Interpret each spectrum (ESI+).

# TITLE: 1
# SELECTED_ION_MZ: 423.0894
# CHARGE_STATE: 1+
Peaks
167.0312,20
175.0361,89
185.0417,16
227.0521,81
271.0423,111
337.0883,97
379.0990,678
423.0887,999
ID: Ion C17H20NaO11+, likely [M+Na]+ of C17H20O11; structure open. Retention 4.7 min.

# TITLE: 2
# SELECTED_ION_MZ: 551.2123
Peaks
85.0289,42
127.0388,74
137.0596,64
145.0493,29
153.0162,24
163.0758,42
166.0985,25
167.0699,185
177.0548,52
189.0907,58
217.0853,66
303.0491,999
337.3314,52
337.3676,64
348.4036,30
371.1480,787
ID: Ion C27H35O12+, likely [M+H]+ of C27H34O12; structure open. Retention 4.9 min.

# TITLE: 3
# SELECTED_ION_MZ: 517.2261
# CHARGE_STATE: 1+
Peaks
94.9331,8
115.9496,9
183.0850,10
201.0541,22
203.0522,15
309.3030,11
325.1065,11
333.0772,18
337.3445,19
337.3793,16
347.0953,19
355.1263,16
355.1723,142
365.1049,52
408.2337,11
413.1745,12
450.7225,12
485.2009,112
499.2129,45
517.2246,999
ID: Ranked ion formulas (unconfirmed): C26H31F2N4O5+ (score 0.10, explains 65%). Losses from the precursor: CH4O to 485.2009. Retention 4.9 min.

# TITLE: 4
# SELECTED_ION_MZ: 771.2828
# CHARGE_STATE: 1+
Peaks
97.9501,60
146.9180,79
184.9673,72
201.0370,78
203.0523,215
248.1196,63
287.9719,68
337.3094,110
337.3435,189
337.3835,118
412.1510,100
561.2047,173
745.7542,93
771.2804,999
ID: Ion formula C37H48NaO16+; adduct and structure open. A better scan would help confirm this. Retention 4.8 min.

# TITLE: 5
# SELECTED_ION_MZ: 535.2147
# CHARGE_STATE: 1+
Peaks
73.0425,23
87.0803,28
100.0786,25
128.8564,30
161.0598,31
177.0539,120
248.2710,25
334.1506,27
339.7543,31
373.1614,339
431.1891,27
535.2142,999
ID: Tentatively COc1cc(C(O)C(CO)Oc2c(OC)cc(CCCO)cc2OC)cc(OC)c1OC(CO)CO (C25H36O11, [M+Na]+). A better scan would help confirm this. Estimated probability 0.66. Retention 4.7 min.
Assigned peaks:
  535.2142: C25H36NaO11+ precursor
  431.1891: C18H32NaO10+
  373.1614: C19H26NaO6+
  177.0539: C10H9O3+
  161.0598: C10H9O2+
  87.0803: C5H11O+
Chance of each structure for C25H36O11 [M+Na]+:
  COc1cc(C(O)C(CO)Oc2c(OC)cc(CCCO)cc2OC)cc(OC)c1OC(CO)CO (0.66)
  something else (0.34)

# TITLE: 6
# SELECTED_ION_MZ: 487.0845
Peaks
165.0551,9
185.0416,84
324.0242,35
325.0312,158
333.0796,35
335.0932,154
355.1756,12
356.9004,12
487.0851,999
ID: Ion formula C21H20NaO12+; adduct and structure open. Retention 4.6 min.

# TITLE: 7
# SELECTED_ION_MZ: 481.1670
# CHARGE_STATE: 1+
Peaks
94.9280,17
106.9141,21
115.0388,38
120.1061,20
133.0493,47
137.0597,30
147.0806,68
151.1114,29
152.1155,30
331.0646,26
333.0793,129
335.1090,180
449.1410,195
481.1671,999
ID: Ion C21H30NaO11+, likely [M+Na]+ of C21H30O11; structure open. A better scan would help confirm this. Estimated probability 0.84. Retention 4.8 min.
Assigned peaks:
  481.1671: C21H30NaO11+ precursor
  449.1410: C20H26NaO10+
  333.0793: C11H18NaO10+
  331.0646: C11H16NaO10+
  151.1114: C10H15O+
  147.0806: C10H11O+
  137.0597: C8H9O2+
  133.0493: C5H9O4+
  115.0388: C5H7O3+

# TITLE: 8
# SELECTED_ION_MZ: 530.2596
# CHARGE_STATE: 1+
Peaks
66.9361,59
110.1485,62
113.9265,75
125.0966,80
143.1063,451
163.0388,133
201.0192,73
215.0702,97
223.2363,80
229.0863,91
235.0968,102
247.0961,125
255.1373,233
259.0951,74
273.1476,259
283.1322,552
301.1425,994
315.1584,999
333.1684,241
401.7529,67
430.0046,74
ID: By mass alone: 143.1063 C8H15O2+, 125.0966 C8H13O+. Retention 4.7 min.

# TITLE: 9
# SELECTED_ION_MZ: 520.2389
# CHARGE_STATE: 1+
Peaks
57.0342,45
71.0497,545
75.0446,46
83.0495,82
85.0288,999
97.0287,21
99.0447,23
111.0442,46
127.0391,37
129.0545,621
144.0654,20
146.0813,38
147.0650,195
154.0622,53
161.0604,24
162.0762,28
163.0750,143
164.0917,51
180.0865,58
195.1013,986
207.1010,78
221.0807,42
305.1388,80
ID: Tentatively C=CCc1cc(OC)c(OC2OC(COC3OC(C)C(O)C(O)C3O)C(O)C(O)C2O)c(OC)c1 or a related isomer (C23H34O12, [M+NH4]+). Class: Organooxygen compounds. Estimated probability 0.52. Retention 4.8 min.
Assigned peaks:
  221.0807: C12H13O4+
  207.1010: C12H15O3+
  195.1013: C11H15O3+
  180.0865: C6H14NO5+
  164.0917: C6H14NO4+
  163.0750: C10H11O2+
  147.0650: C6H11O4+
  129.0545: C6H9O3+
  111.0442: C6H7O2+
  85.0288: C4H5O2+
  83.0495: C5H7O+
  75.0446: C3H7O2+
  71.0497: C4H7O+
  57.0342: C3H5O+
Chance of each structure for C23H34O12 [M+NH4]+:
  C=CCc1cc(OC)c(OC2OC(COC3OC(C)C(O)C(O)C3O)C(O)C(O)C2O)c(OC)c1 (0.38)
  something else (0.62)

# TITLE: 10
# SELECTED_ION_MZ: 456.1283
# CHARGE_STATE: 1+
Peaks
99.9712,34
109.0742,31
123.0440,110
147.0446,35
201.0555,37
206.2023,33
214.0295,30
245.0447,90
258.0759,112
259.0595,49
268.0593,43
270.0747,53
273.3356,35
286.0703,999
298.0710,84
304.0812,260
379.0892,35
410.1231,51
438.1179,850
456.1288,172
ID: Tentative composition C23H22NO9+. Another ion of the same compound would help confirm this. Estimated probability 0.61. Retention 4.7 min.
Assigned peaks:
  456.1288: C23H22NO9+ precursor
  438.1179: C23H20NO8+
  410.1231: C22H20NO7+
  304.0812: C15H14NO6+
  298.0710: C16H12NO5+
  259.0595: C14H11O5+
  258.0759: C14H12NO4+
  245.0447: C13H9O5+
  123.0440: C7H7O2+

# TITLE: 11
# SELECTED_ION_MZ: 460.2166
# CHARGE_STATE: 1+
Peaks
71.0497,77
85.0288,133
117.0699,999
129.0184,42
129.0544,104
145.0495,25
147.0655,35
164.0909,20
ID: Tentatively CC1OC(OCC2OC(OCC=Cc3ccccc3)C(O)C(O)C2O)C(O)C(O)C1O or a related isomer (C21H30O10, [M+NH4]+). Class: Fatty Acyls. Estimated probability 0.51. Retention 4.6 min.
Assigned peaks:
  129.0544: C6H9O3+
  129.0184: C5H5O4+
  117.0699: C9H9+
  85.0288: C4H5O2+
  71.0497: C4H7O+
Chance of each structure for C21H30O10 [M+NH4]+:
  CC1OC(OCC2OC(OCC=Cc3ccccc3)C(O)C(O)C2O)C(O)C(O)C1O (0.33)
  something else (0.67)

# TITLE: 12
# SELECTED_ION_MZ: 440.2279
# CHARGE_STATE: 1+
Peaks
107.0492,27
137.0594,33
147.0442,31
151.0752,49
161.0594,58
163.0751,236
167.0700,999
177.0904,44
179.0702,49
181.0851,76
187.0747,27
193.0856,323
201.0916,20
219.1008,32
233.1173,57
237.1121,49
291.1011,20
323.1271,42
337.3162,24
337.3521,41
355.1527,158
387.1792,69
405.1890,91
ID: Tentatively 5,5'-Dimethoxysecoisolariciresinol, COc1cc(CC(CO)C(CO)Cc2cc(OC)c(O)c(OC)c2)cc(OC)c1O (C22H30O8, [M+NH4]+). Class: Dibenzylbutane lignans. Estimated probability 0.53. Retention 4.9 min.
Assigned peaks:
  237.1121: C13H17O4+
  233.1173: C14H17O3+
  193.0856: C11H13O3+
  181.0851: C10H13O3+
  179.0702: C10H11O3+
  177.0904: C11H13O2+
  167.0700: C9H11O3+
  163.0751: C10H11O2+
  161.0594: C10H9O2+
  151.0752: C9H11O2+
Chance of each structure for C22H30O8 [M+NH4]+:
  5,5'-Dimethoxysecoisolariciresinol, COc1cc(CC(CO)C(CO)Cc2cc(OC)c(O)c(OC)c2)cc(OC)c1O (0.53)
  something else (0.47)

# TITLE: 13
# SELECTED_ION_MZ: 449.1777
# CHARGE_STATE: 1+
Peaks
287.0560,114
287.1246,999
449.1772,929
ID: Ion C21H30NaO9+, likely [M+Na]+ of C21H30O9; structure open. Retention 4.6 min.

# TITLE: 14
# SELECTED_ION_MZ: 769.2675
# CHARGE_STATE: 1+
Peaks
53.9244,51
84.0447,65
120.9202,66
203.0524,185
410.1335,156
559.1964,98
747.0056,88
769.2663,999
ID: Ion formula C37H46NaO16+; adduct and structure open. A better scan would help confirm this. Retention 4.8 min.

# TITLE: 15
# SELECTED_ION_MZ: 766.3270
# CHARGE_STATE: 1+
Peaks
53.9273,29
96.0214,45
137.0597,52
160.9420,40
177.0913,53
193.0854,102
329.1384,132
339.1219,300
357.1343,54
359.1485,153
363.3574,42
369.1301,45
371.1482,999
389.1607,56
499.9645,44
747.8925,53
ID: Ion C37H52NO16+, likely [M+NH4]+ of C37H48O16; structure open. Retention 4.9 min.

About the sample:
Sample origin: Cinnamomum verum
Acquired on: Orbitrap Fusion
Setting: botanical garden, adult live plants
Material: stem
Study: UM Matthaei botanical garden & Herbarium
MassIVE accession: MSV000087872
